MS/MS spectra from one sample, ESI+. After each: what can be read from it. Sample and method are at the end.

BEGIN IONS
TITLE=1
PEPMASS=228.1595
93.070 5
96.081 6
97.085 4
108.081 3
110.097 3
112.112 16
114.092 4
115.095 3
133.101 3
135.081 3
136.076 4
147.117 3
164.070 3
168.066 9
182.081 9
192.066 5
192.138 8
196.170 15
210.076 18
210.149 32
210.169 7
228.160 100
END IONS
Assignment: The ion is C12H22NO3+. RT 2.7 min.

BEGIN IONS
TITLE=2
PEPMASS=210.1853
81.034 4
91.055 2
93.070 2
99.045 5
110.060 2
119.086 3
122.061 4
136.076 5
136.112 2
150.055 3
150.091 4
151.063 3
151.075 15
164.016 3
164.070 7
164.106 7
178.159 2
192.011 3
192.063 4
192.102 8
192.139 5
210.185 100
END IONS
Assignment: Precursor loses CH4O to 178.159. Fragments with one fitting formula: 136.112 C9H14N+, 110.060 C6H8NO+, 93.070 C7H9+, 81.034 C5H5O+. RT 4.1 min.

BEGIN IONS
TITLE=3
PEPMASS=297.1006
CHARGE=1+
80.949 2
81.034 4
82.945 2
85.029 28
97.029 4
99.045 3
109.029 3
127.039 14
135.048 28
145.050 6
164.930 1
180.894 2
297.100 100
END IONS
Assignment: Tentative formulas, best first: C11H21O7S+, score 0.77. If right, neutral C11H20O7S, [M+H]+. Under C11H21O7S+: assigned ions: 145.050 C6H9O4+, 135.048 C5H11O2S+, 127.039 C6H7O3+, 109.029 C6H5O2+, 99.045 C5H7O2+, 97.029 C5H5O2+, 85.029 C4H5O2+, 81.034 C5H5O+. Precursor loses C6H10O5 to 135.048. RT 0.7 min.

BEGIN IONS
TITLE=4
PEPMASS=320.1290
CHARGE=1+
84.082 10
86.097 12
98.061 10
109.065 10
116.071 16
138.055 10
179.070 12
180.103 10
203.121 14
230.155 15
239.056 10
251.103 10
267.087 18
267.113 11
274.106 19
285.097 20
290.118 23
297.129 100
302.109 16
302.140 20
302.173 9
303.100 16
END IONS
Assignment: Precursor loses CH2O to 290.118. Fragments with one fitting formula: 138.055 C7H8NO2+, 116.071 C5H10NO2+, 109.065 C7H9O+, 98.061 C5H8NO+, 86.097 C5H12N+. RT 2.4 min.

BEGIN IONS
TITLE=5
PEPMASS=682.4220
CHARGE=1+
87.045 15 C4H7O2+
89.060 100 C4H9O2+
101.060 11 C5H9O2+
133.086 74 C6H13O3+
145.086 8 C7H13O3+
177.112 17 C8H17O4+
239.149 4 C10H23O6+
END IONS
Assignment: Ion C29H64NO16+, likely [M+NH4]+ of C29H60O16; structure open. Estimated probability 0.79. RT 4.6 min.
Candidates for C29H60O16 [M+NH4]+, with the chance of each: OCCOCCOCCOCCOCCOCCOCCOCC(O)COCCOCCOCCOCCOCCOCCO (in silico) (0.09) | COC(O)COCCOCCOCCOCCOCCOCCOCCOCCOCCOCCOCCOCCOCCO (0.05) | OCCOCCOCCOCCOCCOCCOCC(O)CC(O)COCCOCCOCCOCCOCCOCCO (in silico) (0.03) | not listed (0.83)

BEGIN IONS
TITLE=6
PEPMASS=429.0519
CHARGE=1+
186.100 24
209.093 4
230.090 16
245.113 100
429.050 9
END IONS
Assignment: Tentative formulas, best first: C17H18ClN2O7S+, score 0.14. RT 2.7 min.

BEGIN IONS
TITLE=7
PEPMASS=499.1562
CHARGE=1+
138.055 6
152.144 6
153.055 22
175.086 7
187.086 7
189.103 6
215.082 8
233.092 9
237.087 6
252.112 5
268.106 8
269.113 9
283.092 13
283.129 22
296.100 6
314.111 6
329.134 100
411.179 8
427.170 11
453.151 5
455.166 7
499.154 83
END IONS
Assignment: Fragments with one fitting formula: 153.055 C8H9O3+, 152.144 C10H18N+, 138.055 C7H8NO2+. RT 2.3 min.

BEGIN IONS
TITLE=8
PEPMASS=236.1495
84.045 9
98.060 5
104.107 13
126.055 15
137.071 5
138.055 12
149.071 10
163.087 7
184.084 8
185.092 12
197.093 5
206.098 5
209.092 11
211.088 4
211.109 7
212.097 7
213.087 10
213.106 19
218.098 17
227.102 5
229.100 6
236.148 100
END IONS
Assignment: Precursor loses C5H8O4 to 104.107. Fragments with one fitting formula: 163.087 C9H11N2O+, 137.071 C7H9N2O+, 104.107 C5H14NO+. RT 0.8 min.

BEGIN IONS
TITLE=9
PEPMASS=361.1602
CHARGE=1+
82.066 3 C5H8N+
84.045 3 C4H6NO+
86.097 14 C5H12N+
95.050 3 C6H7O+
97.029 3 C5H5O2+
99.044 4 C5H7O2+
110.060 4 C6H8NO+
111.045 3 C6H7O2+
128.072 3 C6H10NO2+
130.050 3 C5H8NO3+
187.145 4 C9H19N2O2+ (C6H6O6 lost)
196.083 5 C6H14NO6+ (C9H11NO2 lost)
201.072 3 C4H13N2O7+ (C11H12O lost)
209.092 3 C10H13N2O3+ (C5H12O5 lost)
241.119 4 C11H17N2O4+ (C4H8O4 lost)
244.106 5 C10H16N2O5+•
302.149 6 C13H22N2O6+•
317.134 23 C13H21N2O7+ (C2H4O lost)
326.094 4
343.118 3
343.198 3
361.159 100 precursor
END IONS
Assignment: Ion C15H25N2O8+, likely [M+H]+ of C15H24N2O8; structure open. A better scan would help confirm this. Estimated probability 0.84. RT 1.2 min.
Candidates for C15H24N2O8 [M+H]+, with the chance of each: COC1=C(NC(C(=O)O)C(C)O)CC(O)(CO)CC1=NC=C(O)CO (in silico) (0.15) | COC1=C(NCC(C)=O)CC(O)(CO)C(O)C1=NC(C(=O)O)C(C)O (0.04) | not listed (0.81)

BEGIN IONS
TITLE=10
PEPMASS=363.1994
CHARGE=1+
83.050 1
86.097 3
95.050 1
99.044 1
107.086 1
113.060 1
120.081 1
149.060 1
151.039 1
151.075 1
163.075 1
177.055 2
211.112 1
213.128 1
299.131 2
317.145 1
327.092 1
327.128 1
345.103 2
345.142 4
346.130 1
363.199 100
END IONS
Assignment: Fragments with one fitting formula: 120.081 C8H10N+, 113.060 C6H9O2+, 107.086 C8H11+, 99.044 C5H7O2+, 95.050 C6H7O+, 86.097 C5H12N+. RT 3.9 min.

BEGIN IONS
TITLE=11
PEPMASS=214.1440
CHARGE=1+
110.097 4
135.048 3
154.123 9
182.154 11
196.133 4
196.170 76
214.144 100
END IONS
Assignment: Ion C11H20NO3+, likely [M+H]+ of C11H19NO3; structure open. RT 0.8 min.

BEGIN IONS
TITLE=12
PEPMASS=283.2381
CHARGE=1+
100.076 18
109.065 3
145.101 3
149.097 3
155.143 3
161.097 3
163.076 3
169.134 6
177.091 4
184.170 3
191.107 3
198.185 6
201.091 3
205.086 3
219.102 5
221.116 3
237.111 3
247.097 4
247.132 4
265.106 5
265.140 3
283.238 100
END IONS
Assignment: Tentative formulas, best first: C16H31N2O2+, score 0.31. Fragments with one fitting formula: 169.134 C9H17N2O+, 109.065 C7H9O+, 100.076 C5H10NO+. RT 4.1 min.

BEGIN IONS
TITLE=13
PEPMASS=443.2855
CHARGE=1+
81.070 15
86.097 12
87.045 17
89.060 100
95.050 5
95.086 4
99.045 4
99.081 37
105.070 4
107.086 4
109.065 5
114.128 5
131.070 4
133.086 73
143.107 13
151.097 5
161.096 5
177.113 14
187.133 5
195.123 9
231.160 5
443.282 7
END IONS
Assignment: Fragments with one fitting formula: 151.097 C6H15O4+, 143.107 C8H15O2+, 133.086 C6H13O3+, 99.081 C6H11O+, 95.050 C6H7O+, 89.060 C4H9O2+, 87.045 C4H7O2+, 86.097 C5H12N+, 81.070 C6H9+. RT 5.0 min.

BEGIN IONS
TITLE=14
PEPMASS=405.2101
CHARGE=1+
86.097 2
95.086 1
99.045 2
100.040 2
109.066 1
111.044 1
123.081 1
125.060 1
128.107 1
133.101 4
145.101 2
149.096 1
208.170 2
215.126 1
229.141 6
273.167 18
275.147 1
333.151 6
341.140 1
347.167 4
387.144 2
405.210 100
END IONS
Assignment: Precursor loses C5H8O4 to 273.167. Fragments with one fitting formula: 149.096 C10H13O+, 145.101 C11H13+, 128.107 C7H14NO+, 125.060 C7H9O2+, 123.081 C8H11O+, 111.044 C6H7O2+, 109.066 C7H9O+, 100.040 C4H6NO2+, 99.045 C5H7O2+, 95.086 C7H11+, 86.097 C5H12N+. RT 4.5 min.

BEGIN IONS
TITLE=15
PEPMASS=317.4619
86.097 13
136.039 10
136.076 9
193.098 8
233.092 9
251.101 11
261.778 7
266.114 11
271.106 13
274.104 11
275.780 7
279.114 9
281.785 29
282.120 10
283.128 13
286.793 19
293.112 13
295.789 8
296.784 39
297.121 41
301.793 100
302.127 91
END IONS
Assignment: Fragments with one fitting formula: 86.097 C5H12N+. RT 2.5 min.

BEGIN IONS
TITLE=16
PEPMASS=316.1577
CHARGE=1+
96.081 5 C6H10N+
99.045 5 C5H7O2+
165.091 4 C10H13O2+ (C5H13NO2S lost)
183.102 9 C10H15O3+ (C5H11NOS lost)
187.079 13 C9H15O2S+ (C6H11NO2 lost)
235.133 4 C14H19O3+ (CH7NOS lost)
256.137 100 C13H22NO2S+ (C2H4O2 lost)
263.128 7
270.152 4
281.138 8
299.148 4
316.158 70 precursor
END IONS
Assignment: Ion C15H26NO4S+, likely [M+H]+ of C15H25NO4S; structure open. Estimated probability 0.76. RT 5.2 min.

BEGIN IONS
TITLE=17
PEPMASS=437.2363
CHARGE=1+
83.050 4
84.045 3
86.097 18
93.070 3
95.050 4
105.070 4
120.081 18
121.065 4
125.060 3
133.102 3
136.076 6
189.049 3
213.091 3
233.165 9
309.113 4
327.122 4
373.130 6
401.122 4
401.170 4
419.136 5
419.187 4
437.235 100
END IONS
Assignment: Fragments with one fitting formula: 136.076 C8H10NO+, 133.102 C10H13+, 125.060 C7H9O2+, 121.065 C8H9O+, 120.081 C8H10N+, 105.070 C8H9+, 95.050 C6H7O+, 93.070 C7H9+, 86.097 C5H12N+, 83.050 C5H7O+. RT 4.1 min.

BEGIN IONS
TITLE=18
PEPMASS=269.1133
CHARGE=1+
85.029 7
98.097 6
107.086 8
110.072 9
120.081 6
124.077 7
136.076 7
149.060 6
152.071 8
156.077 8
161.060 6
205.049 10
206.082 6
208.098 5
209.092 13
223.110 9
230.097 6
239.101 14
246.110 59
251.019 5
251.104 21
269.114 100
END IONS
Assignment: Tentative composition C12H17N2O5+. RT 1.3 min.

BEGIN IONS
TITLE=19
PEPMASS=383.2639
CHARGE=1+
75.045 80 C3H7O2+
83.050 14 C5H7O+
95.050 14 C6H7O+
97.065 36 C6H9O+
99.081 22 C6H11O+
113.060 41 C6H9O2+
115.076 68 C6H11O2+
117.091 31 C6H13O2+
133.086 100 C6H13O3+
135.080 15 C9H11O+
173.118 44 C9H17O3+
181.122 13 C11H17O2+
191.128 30 C9H19O4+ (C9H20O4 lost)
273.148 14
301.143 15
319.154 15
329.138 13
347.149 19
348.151 13
365.158 13
366.163 15
383.260 39
END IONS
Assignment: Ion C18H39O8+, likely [M+H]+ of C18H38O8; structure open. Estimated probability 0.88. RT 5.3 min.

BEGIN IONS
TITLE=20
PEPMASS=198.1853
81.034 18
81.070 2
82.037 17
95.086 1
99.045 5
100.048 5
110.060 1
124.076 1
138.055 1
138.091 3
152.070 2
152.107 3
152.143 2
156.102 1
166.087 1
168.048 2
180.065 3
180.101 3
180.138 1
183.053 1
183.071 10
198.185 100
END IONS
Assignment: Tentative composition C12H24NO+. This spectrum alone may not be enough to confirm it. RT 3.0 min.

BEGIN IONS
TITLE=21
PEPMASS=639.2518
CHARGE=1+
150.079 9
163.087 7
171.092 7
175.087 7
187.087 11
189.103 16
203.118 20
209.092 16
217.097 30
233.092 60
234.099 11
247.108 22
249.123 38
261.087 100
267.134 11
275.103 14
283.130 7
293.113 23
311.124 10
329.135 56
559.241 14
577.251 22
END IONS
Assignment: Fragments with one fitting formula: 171.092 C11H11N2+. RT 0.8 min.

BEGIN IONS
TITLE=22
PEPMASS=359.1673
215.125 17 C9H20NaO4+ (C6H8O4 lost)
287.147 84 C12H24NaO6+ (C3H4O2 lost)
315.153 5
359.169 100 precursor
END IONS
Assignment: Ion C15H28NaO8+, likely [M+Na]+ of C15H28O8; structure open. Another ion of the same compound would help confirm this. Estimated probability 0.82. RT 5.6 min.

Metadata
Source given for the study: environmental samples
Instrument: Q Exactive
Preparation in this study: Seawater dissolved organic matter extracted on PPL solid-phase cartridges; analysed by LC-MS/MS on a Q Exactive.
Material: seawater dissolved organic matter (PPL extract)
Extract: PPL solid phase extraction
Setting: coastal survey (SMART)
Study: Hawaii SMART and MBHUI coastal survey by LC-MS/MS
